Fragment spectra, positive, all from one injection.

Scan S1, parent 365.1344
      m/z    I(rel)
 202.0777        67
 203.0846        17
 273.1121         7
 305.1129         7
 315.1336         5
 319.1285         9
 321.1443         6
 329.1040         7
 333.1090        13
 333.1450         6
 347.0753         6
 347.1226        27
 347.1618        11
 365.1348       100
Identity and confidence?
Ion formula probably C17H21N2O7+. This ion alone may not settle the call. RT = 2.7 min.
Annotated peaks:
- m/z 273.1121 C16H17O4+
- m/z 305.1129 C15H17N2O5+
- m/z 319.1285 C16H19N2O5+
- m/z 321.1443 C16H21N2O5+
- m/z 333.1090 C16H17N2O6+
- m/z 365.1348 precursor

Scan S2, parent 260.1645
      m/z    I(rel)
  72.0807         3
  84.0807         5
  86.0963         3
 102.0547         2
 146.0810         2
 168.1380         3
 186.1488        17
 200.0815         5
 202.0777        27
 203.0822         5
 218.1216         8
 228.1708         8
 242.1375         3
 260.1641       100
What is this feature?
Fragments with one fitting formula: 168.1380 C10H18NO+, 102.0547 C4H8NO2+, 86.0963 C5H12N+, 84.0807 C5H10N+, 72.0807 C4H10N+. RT = 2.7 min

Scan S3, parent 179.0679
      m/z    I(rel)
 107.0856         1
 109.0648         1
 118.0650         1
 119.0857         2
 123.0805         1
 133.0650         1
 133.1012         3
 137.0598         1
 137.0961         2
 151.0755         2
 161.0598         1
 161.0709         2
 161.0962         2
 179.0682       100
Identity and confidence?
Ion formula probably C8H12NaO3+. RT = 2.7 min

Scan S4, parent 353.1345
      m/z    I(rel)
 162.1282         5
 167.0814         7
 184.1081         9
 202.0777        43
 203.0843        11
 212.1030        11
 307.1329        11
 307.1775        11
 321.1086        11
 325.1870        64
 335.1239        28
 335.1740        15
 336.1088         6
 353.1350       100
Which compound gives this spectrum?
Neutral losses: H2O to 335.1239, CH4O to 321.1086. Fragments with one fitting formula: 167.0814 C8H11N2O2+. RT = 2.7 min

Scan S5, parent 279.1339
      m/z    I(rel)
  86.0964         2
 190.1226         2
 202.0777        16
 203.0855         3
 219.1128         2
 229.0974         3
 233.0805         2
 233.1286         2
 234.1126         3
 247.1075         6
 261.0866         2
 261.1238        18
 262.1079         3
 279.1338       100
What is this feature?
Ion formula probably C14H19N2O4+. RT = 2.7 min.
Annotated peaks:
- m/z 86.0964 C5H12N+
- m/z 190.1226 C12H16NO+
- m/z 219.1128 C12H15N2O2+
- m/z 229.0974 C13H13N2O2+
- m/z 233.0805 C13H13O4+
- m/z 233.1286 C13H17N2O2+
- m/z 234.1126 C13H16NO3+
- m/z 247.1075 C13H15N2O3+
- m/z 261.1238 C14H17N2O3+
- m/z 262.1079 C14H16NO4+
- m/z 279.1338 precursor

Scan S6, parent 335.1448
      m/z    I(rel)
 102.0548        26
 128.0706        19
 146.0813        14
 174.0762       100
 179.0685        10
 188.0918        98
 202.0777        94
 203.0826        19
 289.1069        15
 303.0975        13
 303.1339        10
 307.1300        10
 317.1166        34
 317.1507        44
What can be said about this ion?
Ion formula probably C13H23N2O8+. RT = 2.7 min.
Annotated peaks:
- m/z 102.0548 C4H8NO2+
- m/z 128.0706 C6H10NO2+
- m/z 146.0813 C6H12NO3+
- m/z 174.0762 C7H12NO4+
- m/z 188.0918 C8H14NO4+

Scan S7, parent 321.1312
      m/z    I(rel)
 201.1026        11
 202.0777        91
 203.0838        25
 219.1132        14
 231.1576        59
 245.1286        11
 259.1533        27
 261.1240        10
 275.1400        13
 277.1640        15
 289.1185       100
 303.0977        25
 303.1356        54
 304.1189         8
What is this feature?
Ion formula probably C15H22NaO6+. This spectrum alone may not be enough to confirm it. RT = 2.7 min

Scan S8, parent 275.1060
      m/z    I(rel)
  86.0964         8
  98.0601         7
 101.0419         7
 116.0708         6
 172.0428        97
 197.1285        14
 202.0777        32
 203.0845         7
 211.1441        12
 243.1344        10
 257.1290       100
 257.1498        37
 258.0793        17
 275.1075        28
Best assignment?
Probably not a sample metabolite as such: calcium adduct ion, CaC13H19N2O2+. RT = 2.7 min

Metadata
Listed for the study as a whole: Synechococcus, environmental samples
Instrument: Orbitrap Exploris 480
Material: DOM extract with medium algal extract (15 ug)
Method: Pos mode, MS2, Orbitrap Exploris 480, C18
Data set: DOM Interlab Ring Trial LCMS - Lab 26
Tags: LCMS, DOM, Algal, Interlab
Repository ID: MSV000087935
